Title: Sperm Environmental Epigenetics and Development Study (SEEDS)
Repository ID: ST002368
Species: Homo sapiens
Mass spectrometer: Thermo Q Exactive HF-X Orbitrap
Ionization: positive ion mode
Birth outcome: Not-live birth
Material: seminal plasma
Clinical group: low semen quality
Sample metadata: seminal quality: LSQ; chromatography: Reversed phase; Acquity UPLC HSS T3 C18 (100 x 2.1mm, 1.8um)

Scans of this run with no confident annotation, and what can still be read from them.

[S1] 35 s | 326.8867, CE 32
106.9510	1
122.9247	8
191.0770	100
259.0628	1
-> Reads as inorganic or metal-containing ion. (p = 0.80) The spectrum may be mixed.

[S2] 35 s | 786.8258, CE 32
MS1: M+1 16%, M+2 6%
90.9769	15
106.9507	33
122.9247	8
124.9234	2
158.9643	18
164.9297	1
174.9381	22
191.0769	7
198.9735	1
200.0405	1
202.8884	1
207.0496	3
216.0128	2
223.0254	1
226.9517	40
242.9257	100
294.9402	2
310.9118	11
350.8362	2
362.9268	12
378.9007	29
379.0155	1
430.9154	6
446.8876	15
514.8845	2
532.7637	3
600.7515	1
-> Probably not a sample metabolite as such: salt cluster ion, C11H7O18F6Na9K+. (p = 0.91)

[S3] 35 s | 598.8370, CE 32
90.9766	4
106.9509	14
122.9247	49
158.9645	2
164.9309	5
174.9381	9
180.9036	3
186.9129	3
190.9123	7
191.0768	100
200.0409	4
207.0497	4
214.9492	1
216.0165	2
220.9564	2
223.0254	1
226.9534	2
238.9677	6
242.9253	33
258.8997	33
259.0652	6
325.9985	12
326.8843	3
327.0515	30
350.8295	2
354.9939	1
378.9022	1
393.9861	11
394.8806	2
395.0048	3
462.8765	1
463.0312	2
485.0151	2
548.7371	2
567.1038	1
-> Reads as inorganic or metal-containing ion. (p = 0.80) The spectrum may be mixed.
